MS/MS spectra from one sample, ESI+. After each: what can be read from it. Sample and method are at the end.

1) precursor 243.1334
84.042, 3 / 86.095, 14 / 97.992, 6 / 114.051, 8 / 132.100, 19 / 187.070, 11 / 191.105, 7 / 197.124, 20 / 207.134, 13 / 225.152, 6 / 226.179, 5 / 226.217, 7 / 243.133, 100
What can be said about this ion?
Mass differences fit C4H8 to 187.070. The ion is C11H19N2O4+. This scan alone may not settle the call. RT = 2.5 min

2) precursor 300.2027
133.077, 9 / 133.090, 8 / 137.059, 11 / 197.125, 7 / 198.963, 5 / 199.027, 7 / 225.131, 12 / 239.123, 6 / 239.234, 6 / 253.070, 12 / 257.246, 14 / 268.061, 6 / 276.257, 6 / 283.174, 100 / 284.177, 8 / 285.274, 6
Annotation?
Likely Hexaethylene glycol, OCCOCCOCCOCCOCCOCCO (C12H26O7, [M+NH4]+). This scan alone may not settle the call. RT = 2.3 min.
Structure candidates for C12H26O7 [M+NH4]+, most likely first: Hexaethylene glycol, OCCOCCOCCOCCOCCOCCO 78%; something else 22%

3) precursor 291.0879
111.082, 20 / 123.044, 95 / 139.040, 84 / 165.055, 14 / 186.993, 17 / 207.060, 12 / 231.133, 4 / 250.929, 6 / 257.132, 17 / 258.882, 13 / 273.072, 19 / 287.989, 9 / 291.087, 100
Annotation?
The ion is C15H15O6+. This scan alone may not settle the call. RT = 2.3 min

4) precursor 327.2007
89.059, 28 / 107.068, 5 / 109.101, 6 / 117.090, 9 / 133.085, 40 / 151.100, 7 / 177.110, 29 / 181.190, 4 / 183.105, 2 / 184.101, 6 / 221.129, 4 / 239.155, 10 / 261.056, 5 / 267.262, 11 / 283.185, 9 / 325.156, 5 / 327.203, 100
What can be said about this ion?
The ion is C14H31O8+. This scan alone may not settle the call. RT = 2.5 min

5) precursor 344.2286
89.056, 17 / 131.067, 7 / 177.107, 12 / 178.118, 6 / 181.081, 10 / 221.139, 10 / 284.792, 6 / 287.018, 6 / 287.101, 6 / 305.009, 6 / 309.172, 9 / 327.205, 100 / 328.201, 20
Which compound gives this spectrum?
The ion is C14H34NO8+. This scan alone may not settle the call. RT = 2.4 min

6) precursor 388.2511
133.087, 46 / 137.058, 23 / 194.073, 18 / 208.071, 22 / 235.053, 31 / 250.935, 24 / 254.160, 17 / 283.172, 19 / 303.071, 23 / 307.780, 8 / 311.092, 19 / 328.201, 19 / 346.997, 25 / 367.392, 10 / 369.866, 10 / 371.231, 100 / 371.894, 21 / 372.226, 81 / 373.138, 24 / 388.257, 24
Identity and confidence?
Tentative composition C16H38NO9+. This scan alone may not settle the call. RT = 2.4 min

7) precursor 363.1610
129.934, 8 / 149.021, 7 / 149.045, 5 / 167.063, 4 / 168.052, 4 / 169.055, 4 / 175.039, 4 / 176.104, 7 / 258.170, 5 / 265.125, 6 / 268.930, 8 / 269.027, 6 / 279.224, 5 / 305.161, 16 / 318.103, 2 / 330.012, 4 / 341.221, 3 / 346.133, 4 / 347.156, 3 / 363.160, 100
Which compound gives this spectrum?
Mass differences fit NH3 to 346.133, C2H7N to 318.103. No formula scored well. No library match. RT = 2.5 min

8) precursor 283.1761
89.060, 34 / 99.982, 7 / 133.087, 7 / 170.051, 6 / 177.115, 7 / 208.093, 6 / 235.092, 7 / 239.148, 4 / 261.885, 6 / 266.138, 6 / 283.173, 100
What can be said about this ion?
Peaks explained: 239.148 C10H23O6+, 133.087 C6H13O3+, 89.060 C4H9O2+. [M+H]+ of C12H26O7; best candidate, uncertain: Hexaethylene glycol, OCCOCCOCCOCCOCCOCCO. RT = 2.3 min.
Structure candidates for C12H26O7 [M+H]+, most likely first: Hexaethylene glycol, OCCOCCOCCOCCOCCOCCO 61%; something else 39%

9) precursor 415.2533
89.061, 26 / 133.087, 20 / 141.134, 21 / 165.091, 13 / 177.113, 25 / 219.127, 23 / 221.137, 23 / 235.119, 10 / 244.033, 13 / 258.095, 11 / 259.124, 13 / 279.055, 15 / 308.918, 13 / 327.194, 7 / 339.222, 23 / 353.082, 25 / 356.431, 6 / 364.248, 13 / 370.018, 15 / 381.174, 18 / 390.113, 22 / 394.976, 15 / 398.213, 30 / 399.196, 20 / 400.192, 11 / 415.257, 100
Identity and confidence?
Main product ions: 221.137 C10H21O5+, 177.113 C8H17O4+, 165.091 C10H13O2+, 89.061 C4H9O2+. Tentative composition C18H39O10+. RT = 2.6 min

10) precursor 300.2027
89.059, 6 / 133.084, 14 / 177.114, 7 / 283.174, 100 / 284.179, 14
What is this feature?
Tentative composition C12H30NO7+. Another ion of the same compound would help confirm this. RT = 2.3 min

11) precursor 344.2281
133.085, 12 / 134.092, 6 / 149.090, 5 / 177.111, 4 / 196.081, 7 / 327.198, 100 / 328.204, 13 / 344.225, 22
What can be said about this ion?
C14H30O8, seen as [M+NH4]+; assigned to heptaethylene glycol, OCCOCCOCCOCCOCCOCCOCCO. This scan alone may not settle the call. RT = 2.5 min.
Structure candidates for C14H30O8 [M+NH4]+, most likely first: heptaethylene glycol, OCCOCCOCCOCCOCCOCCOCCO 91%; something else 9%

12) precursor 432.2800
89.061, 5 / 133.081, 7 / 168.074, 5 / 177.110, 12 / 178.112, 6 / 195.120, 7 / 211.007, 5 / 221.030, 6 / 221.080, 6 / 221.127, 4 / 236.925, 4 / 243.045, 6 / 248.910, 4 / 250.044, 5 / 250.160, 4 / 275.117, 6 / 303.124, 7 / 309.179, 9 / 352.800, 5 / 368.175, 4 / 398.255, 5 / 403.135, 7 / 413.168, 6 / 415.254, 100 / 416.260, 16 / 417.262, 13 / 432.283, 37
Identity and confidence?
Mass differences fit NH3 to 415.254. Likely Nonaethylene glycol, OCCOCCOCCOCCOCCOCCOCCOCCOCCO (C18H38O10, [M+NH4]+). This scan alone may not settle the call. RT = 2.6 min.
Structure candidates for C18H38O10 [M+NH4]+, most likely first: Nonaethylene glycol, OCCOCCOCCOCCOCCOCCOCCOCCOCCO 81%; something else 19%

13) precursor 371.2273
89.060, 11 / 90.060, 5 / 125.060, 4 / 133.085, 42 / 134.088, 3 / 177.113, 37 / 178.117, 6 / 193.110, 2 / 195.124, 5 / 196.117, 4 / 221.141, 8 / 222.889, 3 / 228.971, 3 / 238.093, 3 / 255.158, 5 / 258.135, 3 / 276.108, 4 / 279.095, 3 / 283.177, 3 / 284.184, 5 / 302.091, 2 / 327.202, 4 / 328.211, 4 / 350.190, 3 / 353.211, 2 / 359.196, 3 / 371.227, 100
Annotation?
The ion is C16H35O9+. This scan alone may not settle the call. RT = 2.6 min

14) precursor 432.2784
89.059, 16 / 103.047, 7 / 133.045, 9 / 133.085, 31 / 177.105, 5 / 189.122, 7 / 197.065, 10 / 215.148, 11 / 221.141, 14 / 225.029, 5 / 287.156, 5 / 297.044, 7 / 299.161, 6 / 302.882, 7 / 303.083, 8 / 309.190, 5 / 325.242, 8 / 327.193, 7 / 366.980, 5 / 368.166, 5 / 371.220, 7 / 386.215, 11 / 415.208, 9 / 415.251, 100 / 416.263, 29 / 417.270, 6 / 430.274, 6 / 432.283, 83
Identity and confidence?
Mass differences fit NH3 to 415.251. Likely Nonaethylene glycol, OCCOCCOCCOCCOCCOCCOCCOCCOCCO (C18H38O10, [M+NH4]+). This scan alone may not settle the call. RT = 2.6 min.
Structure candidates for C18H38O10 [M+NH4]+, most likely first: Nonaethylene glycol, OCCOCCOCCOCCOCCOCCOCCOCCOCCO 79%; something else 21%

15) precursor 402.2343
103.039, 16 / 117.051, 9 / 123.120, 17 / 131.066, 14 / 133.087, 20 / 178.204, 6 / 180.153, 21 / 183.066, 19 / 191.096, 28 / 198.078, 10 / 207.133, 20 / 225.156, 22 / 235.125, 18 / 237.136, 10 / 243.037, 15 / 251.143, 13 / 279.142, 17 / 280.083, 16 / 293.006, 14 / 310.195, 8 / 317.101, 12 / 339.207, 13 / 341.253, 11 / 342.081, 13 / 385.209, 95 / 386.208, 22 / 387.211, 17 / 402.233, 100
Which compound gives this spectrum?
Mass differences fit NH3 to 385.209. Tentative composition C20H33N3NaO4+. This scan alone may not settle the call. RT = 2.6 min

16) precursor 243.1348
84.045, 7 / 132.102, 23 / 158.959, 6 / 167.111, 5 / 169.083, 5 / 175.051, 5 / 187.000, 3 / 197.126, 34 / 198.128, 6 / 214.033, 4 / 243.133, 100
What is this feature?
The ion is C11H19N2O4+. This scan alone may not settle the call. RT = 2.6 min

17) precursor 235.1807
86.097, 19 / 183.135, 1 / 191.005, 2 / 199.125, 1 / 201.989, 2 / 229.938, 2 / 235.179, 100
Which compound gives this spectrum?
C14H23N2O+; most likely C14H22N2O as [M+H]+. No structure assigned. RT = 2.4 min

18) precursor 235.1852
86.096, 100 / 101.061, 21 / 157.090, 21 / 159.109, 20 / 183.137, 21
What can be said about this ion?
Small ions: 86.096 C5H12N+. Often a marker: 86.096 (leucine or isoleucine immonium); isomers are possible. No formula scored well. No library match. RT = 2.4 min

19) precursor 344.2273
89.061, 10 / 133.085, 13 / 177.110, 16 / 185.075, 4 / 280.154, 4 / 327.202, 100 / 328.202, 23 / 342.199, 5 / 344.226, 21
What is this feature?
Mass differences fit NH3 to 327.202. Tentative composition C14H34NO8+. Another ion of the same compound would help confirm this. RT = 2.5 min

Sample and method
Species: Homo sapiens
Acquired on: maXis
Preparation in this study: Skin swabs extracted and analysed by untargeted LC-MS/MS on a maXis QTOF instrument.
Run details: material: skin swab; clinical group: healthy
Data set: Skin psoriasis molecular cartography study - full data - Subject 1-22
Keywords: Skin, Psoriasis
MassIVE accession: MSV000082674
